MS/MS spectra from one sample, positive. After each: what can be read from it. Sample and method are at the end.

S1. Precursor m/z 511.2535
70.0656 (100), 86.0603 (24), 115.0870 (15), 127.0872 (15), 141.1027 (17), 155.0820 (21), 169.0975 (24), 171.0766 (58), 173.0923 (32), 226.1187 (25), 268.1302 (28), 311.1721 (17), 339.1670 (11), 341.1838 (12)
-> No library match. Candidate ion formulas, none certain: C25H36N4NaO6+, score 0.09. Small ions: 173.0923 C7H13N2O3+, 171.0766 C7H11N2O3+, 169.0975 C8H13N2O2+, 155.0820 C7H11N2O2+, 141.1027 C7H13N2O+, 127.0872 C6H11N2O+, 115.0870 C5H11N2O+, 86.0603 C4H8NO+, 70.0656 C4H8N+. Commonly read as 70.0656 (proline immonium), though other structures fit. Observed at 40 s.

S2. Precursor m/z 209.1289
70.0656 (100, C4H8N+), 72.0812 (33, C4H10N+), 84.0448 (19, C4H6NO+), 98.0603 (20, C5H8NO+), 99.0920 (31, C5H11N2+), 105.0337 (48, C7H5O+), 115.0869 (32, C5H11N2O+ (loss of C6H6O)), 141.1026 (24, C7H13N2O+ (loss of C4H4O)), 149.0600 (98, C9H9O2+ (loss of C2H8N2)), 165.1032 (22, C9H13N2O+ (loss of C2H4O)), 166.0862 (21, C9H12NO2+ (loss of C2H5N)), 183.1138 (26, C9H15N2O2+ (loss of C2H2)), 193.0979 (58, C10H13N2O2+ (loss of CH4)), 193.1337 (45)
-> Best ion formula, uncertain: C11H17N2O2+. Estimated probability 0.52. Observed at 43 s.

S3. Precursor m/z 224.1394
70.0655 (17, C4H8N+), 86.0604 (5, C4H8NO+), 107.0496 (6, C7H7O+), 151.0869 (3, C8H11N2O+ (loss of C3H7NO)), 155.9752 (4), 165.0555 (5), 165.1025 (9, C9H13N2O+ (loss of C2H5NO)), 177.9575 (3), 179.0830 (3, C9H11N2O2+ (loss of C2H7N)), 179.1189 (6, C10H15N2O+ (loss of CH3NO)), 181.0851 (4, C8H11N3O2+•), 207.1138 (4, C11H15N2O2+ (loss of NH3)), 207.1504 (3), 224.1407 (100, precursor)
-> Best ion formula, uncertain: C11H18N3O2+. This scan alone may not settle the call. Estimated probability 0.85. Observed at 82 s.

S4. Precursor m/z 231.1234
57.0341 (12, C3H5O+), 59.0496 (24, C3H7O+), 71.0496 (17, C4H7O+), 72.0812 (13), 93.0701 (14, C7H9+), 97.0650 (23, C6H9O+), 99.0442 (13, C5H7O2+), 101.0600 (31, C5H9O2+), 109.0651 (20, C7H9O+), 111.0805 (11, C7H11O+), 121.1017 (33, C9H13+), 123.0808 (100), 155.0714 (27, C8H11O3+ (loss of C3H8O2)), 179.1073 (13)
-> Best ion formula, uncertain: C11H19O5+. Estimated probability 0.62. Observed at 152 s.

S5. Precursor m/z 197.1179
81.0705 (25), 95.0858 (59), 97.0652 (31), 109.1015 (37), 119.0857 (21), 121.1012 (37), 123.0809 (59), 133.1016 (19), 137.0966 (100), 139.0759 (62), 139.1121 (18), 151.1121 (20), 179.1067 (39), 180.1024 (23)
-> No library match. No confident formula. Precursor loses H2O to 179.1067, CH2O2 to 151.1121, C2H4O2 to 137.0966, CH2O2 + H2O to 133.1016. Small ions: 151.1121 C10H15O+, 139.1121 C9H15O+, 139.0759 C8H11O2+, 137.0966 C9H13O+, 133.1016 C10H13+, 121.1012 C9H13+, 119.0857 C9H11+, 109.1015 C8H13+, 97.0652 C6H9O+, 95.0858 C7H11+, 81.0705 C6H9+. Observed at 191 s.

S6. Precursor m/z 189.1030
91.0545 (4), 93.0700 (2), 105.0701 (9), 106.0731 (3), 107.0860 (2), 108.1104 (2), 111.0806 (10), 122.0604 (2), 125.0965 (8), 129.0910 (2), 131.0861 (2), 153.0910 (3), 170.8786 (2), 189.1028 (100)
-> Composition C11H13N2O+; not identified further. This scan alone may not settle the call. Observed at 203 s.

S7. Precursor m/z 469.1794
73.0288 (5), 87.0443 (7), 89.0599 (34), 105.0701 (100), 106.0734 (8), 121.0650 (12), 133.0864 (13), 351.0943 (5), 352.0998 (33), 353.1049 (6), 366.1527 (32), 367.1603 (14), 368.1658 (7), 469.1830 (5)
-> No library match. Candidate ion formulas, none certain: C25H29N2O5S+, score 0.49. Small ions: 133.0864 C6H13O3+, 121.0650 C8H9O+, 105.0701 C8H9+, 89.0599 C4H9O2+, 87.0443 C4H7O2+, 73.0288 C3H5O2+. Commonly read as 89.0599 (polyethylene glycol unit), though other structures fit. Observed at 305 s.

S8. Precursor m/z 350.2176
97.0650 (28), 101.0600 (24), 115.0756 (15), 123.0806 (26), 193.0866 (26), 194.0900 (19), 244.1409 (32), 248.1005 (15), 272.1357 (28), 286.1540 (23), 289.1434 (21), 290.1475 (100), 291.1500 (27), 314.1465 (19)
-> Best ion formula, uncertain: C16H32NO7+. The call may need more than this one scan. Much of the strong signal is not assigned to this ion. Observed at 307 s.

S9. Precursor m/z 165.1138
59.0609 (16, C2H7N2+), 80.9481 (12), 83.0243 (18), 83.0561 (6), 83.0606 (31, C4H7N2+ (loss of C4H6N2)), 97.0762 (5, C5H9N2+ (loss of C3H4N2)), 107.0606 (13, C6H7N2+ (loss of C2H6N2)), 122.0713 (11, C6H8N3+ (loss of C2H5N)), 124.0508 (8), 124.0874 (100, C6H10N3+ (loss of C2H3N)), 125.0711 (9), 125.0825 (9, C5H9N4+ (loss of C3H4)), 148.0873 (23, C8H10N3+ (loss of NH3)), 165.1142 (43, precursor)
-> Composition C8H13N4+; not identified further. This scan alone may not settle the call. Estimated probability 0.97. Observed at 479 s.

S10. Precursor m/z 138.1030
55.0296 (11, C2H3N2+ (loss of C5H9N)), 55.0421 (9), 56.0500 (67, C3H6N+ (loss of C4H6N2)), 69.0452 (6, C3H5N2+ (loss of C4H7N)), 81.0449 (6, C4H5N2+ (loss of C3H7N)), 83.0604 (10, C4H7N2+ (loss of C3H5N)), 95.0607 (15, C5H7N2+ (loss of C2H5N)), 96.0558 (33, C4H6N3+ (loss of C3H6)), 97.0761 (19, C5H9N2+ (loss of C2H3N)), 98.0476 (10), 98.0716 (23, C4H8N3+ (loss of C3H4)), 121.0765 (17, C7H9N2+ (loss of NH3)), 122.0716 (9, C6H8N3+ (loss of CH4)), 138.1030 (100, precursor)
-> Ion C7H12N3+, likely [M+H]+ of C7H11N3; structure open. Estimated probability 0.83. Observed at 501 s.

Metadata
Species: Homo sapiens
Instrument: Q Exactive
Run details: treatment: peroxymonosulfate bleaching; material: tooth crown (enamel and dentin); method: C18 LC-MS/MS positive mode DDA, Q Exactive
Title: phase 3 300 human teeth samples
Accession: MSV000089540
